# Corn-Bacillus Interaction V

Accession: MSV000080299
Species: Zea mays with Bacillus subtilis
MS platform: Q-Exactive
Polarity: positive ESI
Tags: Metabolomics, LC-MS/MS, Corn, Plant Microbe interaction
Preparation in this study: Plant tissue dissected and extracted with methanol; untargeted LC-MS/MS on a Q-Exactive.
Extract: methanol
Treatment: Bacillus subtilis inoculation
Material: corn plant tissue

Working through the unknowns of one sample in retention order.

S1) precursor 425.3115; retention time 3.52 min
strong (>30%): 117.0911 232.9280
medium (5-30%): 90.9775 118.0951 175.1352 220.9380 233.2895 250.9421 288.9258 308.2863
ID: Likely PPG (7), CC(O)COC(C)COC(C)COC(C)COC(C)COC(C)COC(C)CO (C21H44O8, [M+H]+). Much of the strong signal is not assigned to this ion.

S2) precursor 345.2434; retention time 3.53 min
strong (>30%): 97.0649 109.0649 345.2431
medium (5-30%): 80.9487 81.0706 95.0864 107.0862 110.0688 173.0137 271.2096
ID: Likely formula C22H32O3 ([M+H]+, ion C22H33O3+). This scan alone may not settle the call.
Structure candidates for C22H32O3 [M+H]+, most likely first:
3-oxo-23,24-bisnor-4-cholenoate, CC(C(=O)O)C1CCC2C3CCC4=CC(=O)CCC4(C)C3CCC12C 0.45
CC(O)(C=O)C1CCC2C3CCC4=CC(=O)CCC4(C)C3CCC21C 0.05
Testosterone propionate, CCC(=O)OC1CCC2C3CC=C4CC(=O)CCC4(C)C3CCC12C 0.04
none of these 0.46
Peak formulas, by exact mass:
81.0706: C6H9+
95.0864: C7H11+
97.0649: C6H9O+
107.0862: C8H11+
109.0649: C7H9O+
345.2431: precursor

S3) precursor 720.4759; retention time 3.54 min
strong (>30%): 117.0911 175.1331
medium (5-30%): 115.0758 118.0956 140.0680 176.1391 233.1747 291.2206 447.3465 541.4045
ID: By mass alone: 117.0911 C6H13O2+, 115.0758 C6H11O2+. No confident formula. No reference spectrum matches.

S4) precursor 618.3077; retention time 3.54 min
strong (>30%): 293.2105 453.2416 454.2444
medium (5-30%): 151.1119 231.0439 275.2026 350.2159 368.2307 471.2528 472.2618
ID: Ion formula probably C28H48N3O10S+.
Structure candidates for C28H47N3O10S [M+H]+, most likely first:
CCCCCC(O)C(C=CC(=O)CCCCCCCC(=O)O)SCC(NC(=O)CCC(N)C(=O)O)C(=O)NCC(=O)O (in silico) 0.13
none of these 0.87
Peak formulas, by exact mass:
151.1119: C10H15O+
293.2105: C18H29O3+
453.2416: C23H37N2O5S+
471.2528: C23H39N2O6S+
472.2618: C26H38N3O3S+

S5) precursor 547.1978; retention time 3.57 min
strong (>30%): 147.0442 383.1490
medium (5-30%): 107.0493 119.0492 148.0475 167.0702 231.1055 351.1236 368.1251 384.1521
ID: Likely formula C31H30O9 ([M+H]+, ion C31H31O9+).
Peak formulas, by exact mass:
107.0493: C7H7O+
119.0492: C8H7O+
147.0442: C9H7O2+
167.0702: C9H11O3+
351.1236: C21H19O5+
383.1490: C22H23O6+

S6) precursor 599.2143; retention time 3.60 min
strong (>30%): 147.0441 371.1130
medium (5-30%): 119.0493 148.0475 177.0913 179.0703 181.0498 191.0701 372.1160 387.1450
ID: Likely formula C31H34O12 ([M+H]+, ion C31H35O12+). This ion alone may not settle the call.
Peak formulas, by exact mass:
119.0493: C8H7O+
147.0441: C9H7O2+
177.0913: C11H13O2+
179.0703: C10H11O3+
181.0498: C9H9O4+
191.0701: C11H11O3+
371.1130: C20H19O7+
387.1450: C21H23O7+

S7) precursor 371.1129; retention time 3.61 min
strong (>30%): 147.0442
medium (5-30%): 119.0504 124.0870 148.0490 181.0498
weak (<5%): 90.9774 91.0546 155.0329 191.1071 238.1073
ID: Ion formula probably C20H19O7+. This ion alone may not settle the call.
Peak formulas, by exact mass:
147.0442: C9H7O2+
181.0498: C9H9O4+
191.1071: C12H15O2+

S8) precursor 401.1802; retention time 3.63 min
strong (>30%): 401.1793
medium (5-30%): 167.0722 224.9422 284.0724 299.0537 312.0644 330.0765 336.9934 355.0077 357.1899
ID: Ion formula probably C17H30NaO9+. This ion alone may not settle the call.
